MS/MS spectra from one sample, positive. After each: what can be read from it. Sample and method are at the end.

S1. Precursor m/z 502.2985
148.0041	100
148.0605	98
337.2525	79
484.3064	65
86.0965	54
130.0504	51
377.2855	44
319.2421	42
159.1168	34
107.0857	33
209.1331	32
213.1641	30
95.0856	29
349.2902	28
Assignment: Low-mass fragments fit 159.1168 C12H15+, 130.0504 C5H8NO3+, 107.0857 C8H11+, 95.0856 C7H11+, 86.0965 C5H12N+. Often a marker: 86.0965 (leucine or isoleucine immonium); isomers are possible. Retention time: 4.4 min.

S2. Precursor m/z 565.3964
565.3983	100	C30H53N4O6+ (precursor)
86.0967	40	C5H12N+
70.0657	31	C4H8N+
72.0811	28	C4H10N+
120.0812	17	C8H10N+
175.1188	16	C6H15N4O2+
91.9254	7
84.0810	6	C5H10N+
494.3339	5	C27H46N2O6+•
151.9254	5
180.1744	5	C12H22N+
359.0092	5
158.0923	5	C6H12N3O2+
315.3080	5
Assignment: [M+H]+ of C30H52N4O6; a weak lead is Arg-CA, CC(CCC(=O)NC(CCCNC(=N)N)C(=O)O)C1CCC2C3C(O)CC4CC(O)CCC4(C)C3CC(O)C12C or something close to it. A better scan would help confirm this. Retention time: 4.4 min.

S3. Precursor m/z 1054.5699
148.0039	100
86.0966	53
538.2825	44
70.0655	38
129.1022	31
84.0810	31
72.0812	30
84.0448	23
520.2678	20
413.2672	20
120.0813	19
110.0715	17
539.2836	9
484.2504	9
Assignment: Low-mass fragments fit 120.0813 C8H10N+, 110.0715 C5H8N3+, 86.0966 C5H12N+, 84.0810 C5H10N+, 84.0448 C4H6NO+, 72.0812 C4H10N+, 70.0655 C4H8N+. Often a marker: 120.0813 (phenylalanine immonium), 110.0715 (histidine immonium), 86.0966 (leucine or isoleucine immonium); isomers are possible. Retention time: 4.4 min.

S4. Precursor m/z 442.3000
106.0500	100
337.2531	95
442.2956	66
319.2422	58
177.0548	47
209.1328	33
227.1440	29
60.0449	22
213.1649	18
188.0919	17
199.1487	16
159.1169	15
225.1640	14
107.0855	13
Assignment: Low-mass fragments fit 159.1169 C12H15+, 107.0855 C8H11+, 106.0500 C3H8NO3+, 60.0449 C2H6NO+. Retention time: 4.3 min.

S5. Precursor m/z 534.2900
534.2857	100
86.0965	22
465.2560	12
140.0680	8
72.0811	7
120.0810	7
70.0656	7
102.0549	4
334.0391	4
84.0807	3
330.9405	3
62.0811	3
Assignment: Low-mass fragments fit 120.0810 C8H10N+, 102.0549 C4H8NO2+, 86.0965 C5H12N+, 84.0807 C5H10N+, 72.0811 C4H10N+, 70.0656 C4H8N+. Often a marker: 120.0810 (phenylalanine immonium), 86.0965 (leucine or isoleucine immonium), 70.0656 (proline immonium); isomers are possible. Retention time: 4.5 min.

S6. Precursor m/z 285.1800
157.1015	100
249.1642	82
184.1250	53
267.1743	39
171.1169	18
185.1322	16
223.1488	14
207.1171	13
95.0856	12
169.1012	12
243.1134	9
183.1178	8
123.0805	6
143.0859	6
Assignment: Low-mass fragments fit 123.0805 C8H11O+, 95.0856 C7H11+. Retention time: 4.5 min.

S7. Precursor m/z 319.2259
209.1333	100
301.2162	65	C20H29O2+ loss of H2O
223.1486	35	C17H19+ loss of C3H12O3
159.1172	33	C12H15+
81.0702	30	C6H9+
91.0545	30	C7H7+
171.1170	28	C13H15+
87.0442	19	C4H7O2+
131.0857	17	C10H11+
263.1805	16
115.0390	15	C5H7O3+
121.1015	14	C9H13+
283.2065	14	C20H27O+ loss of 2 H2O
105.0703	14	C8H9+
Assignment: Tentative composition C20H31O3+. Retention time: 4.4 min.
Chance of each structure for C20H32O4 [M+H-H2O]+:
  PGB1, CCCCCC(O)C=CC1=C(CCCCCCC(=O)O)C(=O)CC1: 28%
  other: 72%

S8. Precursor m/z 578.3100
148.0041	100
86.0966	89	C5H12N+
542.2899	55
524.2815	45
72.0812	34	C4H10N+
120.0811	33	C8H10N+
578.3151	31	C29H49NNaO7S+ (precursor)
70.0656	30	C4H8N+
402.2062	28	C21H33NNaO3S+
416.2917	25
560.3042	25	C29H47NNaO6S+ loss of H2O
84.0446	24	C4H6NO+
401.1941	13	C21H30NaO6+
84.0810	12	C5H10N+
Assignment: Tentative composition C29H49NNaO7S+. A better scan would help confirm this. Retention time: 4.4 min.

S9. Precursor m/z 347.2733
347.2740	100	C26H35+ (precursor)
265.1953	35	C20H25+ loss of C6H10
135.1171	20	C10H15+
107.0856	18	C8H11+
95.0856	10	C7H11+
279.2133	9
81.0703	8	C6H9+
291.2111	7	C22H27+ loss of C4H8
121.1013	7	C9H13+
185.1317	6
239.1811	6
136.1197	6
83.0857	6	C6H11+
149.1322	6	C11H17+
Assignment: Tentative composition C26H35+. A better scan would help confirm this. Retention time: 4.4 min.

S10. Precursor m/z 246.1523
142.1592	100	C9H20N+
229.1260	93	C12H21O2S+ loss of NH3
246.1525	91	C12H24NO2S+ (precursor)
81.0701	61	C6H9+
87.0264	52	C4H7S+
200.1469	47	C11H22NS+ loss of CH2O2
69.0703	36	C5H9+
67.0546	31	C5H7+
76.0218	24	C2H6NS+
83.0857	23	C6H11+
58.9955	22	C2H3S+
101.0421	20	C5H9S+
86.9901	20	C3H3OS+
55.0548	14	C4H7+
Assignment: Likely 2-octyl-1,3-thiazolidine-4-carboxylic acid, CCCCCCCCC1NC(C(=O)O)CS1 (C12H23NO2S, [M+H]+). Likely class: Carboxylic acids and derivatives. Retention time: 4.3 min.
Chance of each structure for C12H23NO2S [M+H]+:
  2-octyl-1,3-thiazolidine-4-carboxylic acid, CCCCCCCCC1NC(C(=O)O)CS1: 70%
  other: 30%

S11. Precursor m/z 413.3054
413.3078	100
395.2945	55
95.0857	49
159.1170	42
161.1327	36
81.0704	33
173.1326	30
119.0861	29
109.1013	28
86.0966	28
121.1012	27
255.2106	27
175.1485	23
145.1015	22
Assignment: Mass differences fit H2O to 395.2945. Low-mass fragments fit 173.1326 C13H17+, 161.1327 C12H17+, 159.1170 C12H15+, 145.1015 C11H13+, 121.1012 C9H13+, 119.0861 C9H11+, 109.1013 C8H13+, 95.0857 C7H11+, 86.0966 C5H12N+, 81.0704 C6H9+. Often a marker: 86.0966 (leucine or isoleucine immonium); isomers are possible. Retention time: 4.3 min.

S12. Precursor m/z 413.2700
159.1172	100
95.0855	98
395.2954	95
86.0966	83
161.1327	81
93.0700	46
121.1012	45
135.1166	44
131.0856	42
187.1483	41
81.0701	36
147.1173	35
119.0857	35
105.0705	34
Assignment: Low-mass fragments fit 161.1327 C12H17+, 159.1172 C12H15+, 147.1173 C11H15+, 135.1166 C10H15+, 131.0856 C10H11+, 121.1012 C9H13+, 119.0857 C9H11+, 105.0705 C8H9+, 95.0855 C7H11+, 93.0700 C7H9+, 86.0966 C5H12N+, 81.0701 C6H9+. Often a marker: 86.0966 (leucine or isoleucine immonium); isomers are possible. Retention time: 4.3 min.

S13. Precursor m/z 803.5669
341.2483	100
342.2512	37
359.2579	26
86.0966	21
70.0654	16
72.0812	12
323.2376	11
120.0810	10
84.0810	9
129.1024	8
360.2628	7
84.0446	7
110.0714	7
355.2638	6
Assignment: Low-mass fragments fit 120.0810 C8H10N+, 110.0714 C5H8N3+, 86.0966 C5H12N+, 84.0810 C5H10N+, 84.0446 C4H6NO+, 72.0812 C4H10N+, 70.0654 C4H8N+. Often a marker: 86.0966 (leucine or isoleucine immonium), 70.0654 (proline immonium); isomers are possible. Retention time: 4.5 min.

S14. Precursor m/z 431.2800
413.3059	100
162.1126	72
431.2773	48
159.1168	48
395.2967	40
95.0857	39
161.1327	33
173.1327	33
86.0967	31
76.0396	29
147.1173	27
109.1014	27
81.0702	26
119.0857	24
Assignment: Low-mass fragments fit 173.1327 C13H17+, 162.1126 C7H16NO3+, 161.1327 C12H17+, 159.1168 C12H15+, 147.1173 C11H15+, 119.0857 C9H11+, 109.1014 C8H13+, 95.0857 C7H11+, 86.0967 C5H12N+, 81.0702 C6H9+, 76.0396 C2H6NO2+. Often a marker: 86.0967 (leucine or isoleucine immonium); isomers are possible. Retention time: 4.3 min.

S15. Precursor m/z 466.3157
126.0221	100
412.2855	47	C26H38NO3+ loss of 3 H2O
337.2524	41	C24H33O+
128.0179	40
201.1641	33	C15H21+
340.2722	29
81.0700	27	C6H9+
319.2418	26	C24H31+
95.0857	26	C7H11+
175.1487	25	C13H19+
133.1013	24	C10H13+
159.1173	22	C12H15+
147.1172	22	C11H15+
107.0858	22	C8H11+
Assignment: The ion is C26H44NO6+. Likely class: Steroids and steroid derivatives. Retention time: 4.5 min.

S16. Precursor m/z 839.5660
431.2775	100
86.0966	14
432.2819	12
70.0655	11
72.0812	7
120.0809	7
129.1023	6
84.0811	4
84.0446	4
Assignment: Low-mass fragments fit 120.0809 C8H10N+, 86.0966 C5H12N+, 72.0812 C4H10N+, 70.0655 C4H8N+. Retention time: 4.5 min.

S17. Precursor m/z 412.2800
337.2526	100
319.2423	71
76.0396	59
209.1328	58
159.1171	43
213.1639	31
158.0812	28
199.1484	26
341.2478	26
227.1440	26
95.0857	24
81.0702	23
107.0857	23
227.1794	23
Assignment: Low-mass fragments fit 159.1171 C12H15+, 158.0812 C7H12NO3+, 107.0857 C8H11+, 95.0857 C7H11+, 81.0702 C6H9+, 76.0396 C2H6NO2+. Retention time: 4.5 min.

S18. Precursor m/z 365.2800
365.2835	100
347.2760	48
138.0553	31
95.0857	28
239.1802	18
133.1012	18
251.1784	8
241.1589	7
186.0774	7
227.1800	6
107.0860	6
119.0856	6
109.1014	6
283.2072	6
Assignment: Low-mass fragments fit 138.0553 C7H8NO2+, 133.1012 C10H13+, 119.0856 C9H11+, 109.1014 C8H13+, 107.0860 C8H11+, 95.0857 C7H11+. Retention time: 4.4 min.

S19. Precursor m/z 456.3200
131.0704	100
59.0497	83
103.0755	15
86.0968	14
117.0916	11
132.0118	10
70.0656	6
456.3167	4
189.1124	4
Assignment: Low-mass fragments fit 131.0704 C6H11O3+, 117.0916 C6H13O2+, 103.0755 C5H11O2+, 86.0968 C5H12N+, 70.0656 C4H8N+, 59.0497 C3H7O+. Retention time: 4.3 min.

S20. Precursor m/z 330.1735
330.1737	100	C16H28NO4S+ (precursor)
228.0480	39
133.1014	18	C10H13+
93.0700	18	C7H9+
147.1170	16	C11H15+
132.0117	13	C4H6NO2S+
270.1527	13	C14H24NO2S+ loss of C2H4O2
209.0999	12	C12H17OS+
157.1017	12	C12H13+
149.1325	10	C11H17+
88.0394	10	C3H6NO2+
226.1799	9	C13H24NO2+
284.1671	9	C15H26NO2S+ loss of CH2O2
97.0109	9	C5H5S+
Assignment: Tentative composition C16H28NO4S+. Retention time: 4.3 min.
Chance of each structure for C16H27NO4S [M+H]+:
  COC(=O)CCCCCCC=CCCC1NC(C(=O)O)CS1 (in silico): 11%
  other: 89%

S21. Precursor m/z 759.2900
297.1235	100	C17H17N2O3+
583.2558	64	C33H35N4O6+
86.0967	56	C5H12N+
70.0655	37	C4H8N+
72.0812	25	C4H10N+
120.0808	19	C8H10N+
84.0811	19	C5H10N+
299.1394	15	C17H19N2O3+
84.0448	14	C4H6NO+
584.2592	13
129.1027	12
554.2477	10
110.0715	8	C5H8N3+
298.1253	5
Assignment: Tentative composition C39H43N4O12+. Likely class: Tetrapyrroles and derivatives. Retention time: 4.5 min.

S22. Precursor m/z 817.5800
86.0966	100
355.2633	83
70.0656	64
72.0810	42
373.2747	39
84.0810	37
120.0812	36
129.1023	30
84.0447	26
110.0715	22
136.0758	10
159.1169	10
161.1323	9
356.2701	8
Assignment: Low-mass fragments fit 161.1323 C12H17+, 159.1169 C12H15+, 136.0758 C8H10NO+, 120.0812 C8H10N+, 110.0715 C5H8N3+, 86.0966 C5H12N+, 84.0810 C5H10N+, 84.0447 C4H6NO+, 72.0810 C4H10N+, 70.0656 C4H8N+. Often a marker: 120.0812 (phenylalanine immonium), 110.0715 (histidine immonium), 86.0966 (leucine or isoleucine immonium); isomers are possible. Retention time: 4.5 min.

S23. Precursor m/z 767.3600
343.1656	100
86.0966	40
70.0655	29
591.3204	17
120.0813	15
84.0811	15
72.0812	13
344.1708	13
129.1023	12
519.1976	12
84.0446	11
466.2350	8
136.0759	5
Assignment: Low-mass fragments fit 120.0813 C8H10N+, 86.0966 C5H12N+, 84.0811 C5H10N+, 84.0446 C4H6NO+, 72.0812 C4H10N+, 70.0655 C4H8N+. Often a marker: 120.0813 (phenylalanine immonium), 86.0966 (leucine or isoleucine immonium), 70.0655 (proline immonium); isomers are possible. Retention time: 4.3 min.

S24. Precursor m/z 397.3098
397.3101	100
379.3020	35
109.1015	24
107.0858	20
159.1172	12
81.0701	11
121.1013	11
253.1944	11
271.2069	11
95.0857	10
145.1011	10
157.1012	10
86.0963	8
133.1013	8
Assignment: Low-mass fragments fit 159.1172 C12H15+, 157.1012 C12H13+, 145.1011 C11H13+, 133.1013 C10H13+, 121.1013 C9H13+, 109.1015 C8H13+, 107.0858 C8H11+, 95.0857 C7H11+, 86.0963 C5H12N+, 81.0701 C6H9+. Often a marker: 86.0963 (leucine or isoleucine immonium); isomers are possible. Retention time: 4.3 min.

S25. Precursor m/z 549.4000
549.4019	100	C30H53N4O5+ (precursor)
86.0967	33	C5H12N+
175.1194	19	C6H15N4O2+
70.0656	14	C4H8N+
158.0923	11	C6H12N3O2+
72.0811	7	C4H10N+
477.3061	7	C25H41N4O5+ loss of C5H12
115.0867	6	C5H11N2O+
120.0810	5	C8H10N+
110.0715	4	C5H8N3+
203.1526	4
129.1035	4
202.0327	4	C5H6N4O5+•
84.0446	4	C4H6NO+
Assignment: Tentative composition C30H53N4O5+. Retention time: 4.4 min.
Chance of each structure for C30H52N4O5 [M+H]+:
  Arg-HDCA, CC(CCC(=O)NC(CCCNC(=N)N)C(=O)O)C1CCC2C3CC(O)C4CC(O)CCC4(C)C3CCC12C (in silico): 7%
  Arg-DCA, CC(CCC(=O)NC(CCCNC(=N)N)C(=O)O)C1CCC2C3CCC4CC(O)CCC4(C)C3CC(O)C12C: 6%
  other: 87%

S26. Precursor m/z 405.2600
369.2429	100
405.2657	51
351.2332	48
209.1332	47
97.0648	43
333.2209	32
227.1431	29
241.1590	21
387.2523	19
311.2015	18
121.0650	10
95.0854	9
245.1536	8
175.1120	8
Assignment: Low-mass fragments fit 121.0650 C8H9O+, 97.0648 C6H9O+, 95.0854 C7H11+. Retention time: 4.4 min.

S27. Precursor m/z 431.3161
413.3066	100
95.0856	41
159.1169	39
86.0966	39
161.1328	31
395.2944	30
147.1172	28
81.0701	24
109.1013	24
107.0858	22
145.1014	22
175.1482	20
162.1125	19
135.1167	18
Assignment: Mass differences fit H2O to 413.3066, 2 H2O to 395.2944. Low-mass fragments fit 162.1125 C7H16NO3+, 161.1328 C12H17+, 159.1169 C12H15+, 147.1172 C11H15+, 145.1014 C11H13+, 135.1167 C10H15+, 109.1013 C8H13+, 107.0858 C8H11+, 95.0856 C7H11+, 86.0966 C5H12N+, 81.0701 C6H9+. Often a marker: 86.0966 (leucine or isoleucine immonium); isomers are possible. Retention time: 4.3 min.

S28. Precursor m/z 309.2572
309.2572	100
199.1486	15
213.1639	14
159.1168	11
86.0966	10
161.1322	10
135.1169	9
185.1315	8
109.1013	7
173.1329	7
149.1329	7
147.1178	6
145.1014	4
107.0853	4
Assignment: Low-mass fragments fit 173.1329 C13H17+, 161.1322 C12H17+, 159.1168 C12H15+, 149.1329 C11H17+, 145.1014 C11H13+, 135.1169 C10H15+, 109.1013 C8H13+, 107.0853 C8H11+, 86.0966 C5H12N+. Often a marker: 86.0966 (leucine or isoleucine immonium); isomers are possible. Retention time: 4.4 min.

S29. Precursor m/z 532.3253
532.3254	100	C28H47NNaO7+ (precursor)
413.2671	24	C24H38NaO4+
470.3250	15	C27H45NNaO4+ loss of CH2O3
86.0967	13	C5H12N+
142.0478	12	C4H9NNaO3+
514.3101	6
70.0654	3	C4H8N+
72.0813	3	C4H10N+
84.0811	3	C5H10N+
471.3219	2
110.0714	2
246.9374	2
357.2443	2	C23H33O3+
201.1238	2
Assignment: Likely Thr-CA, CC(O)C(NC(=O)CCC(C)C1CCC2C3C(O)CC4CC(O)CCC4(C)C3CC(O)C12C)C(=O)O or a close isomer (C28H47NO7, [M+Na]+). Likely class: Steroids and steroid derivatives. Retention time: 4.4 min.
Chance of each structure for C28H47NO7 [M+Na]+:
  CC(O)C(NC(=O)CCC(C)C1C(O)CC2C3C(O)CC4CC(O)CCC4(C)C3CCC21C)C(=O)O (in silico): 7%
  Thr-CA, CC(O)C(NC(=O)CCC(C)C1CCC2C3C(O)CC4CC(O)CCC4(C)C3CC(O)C12C)C(=O)O: 6%
  other: 87%

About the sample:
Sample origin: Mus musculus
Acquired on: Q Exactive
Study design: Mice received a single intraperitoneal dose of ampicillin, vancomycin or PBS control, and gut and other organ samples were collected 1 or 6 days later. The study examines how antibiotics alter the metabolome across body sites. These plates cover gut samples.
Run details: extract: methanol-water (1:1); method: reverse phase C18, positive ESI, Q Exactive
Data set: ABX 3D Mouse Plates 1-16
Repository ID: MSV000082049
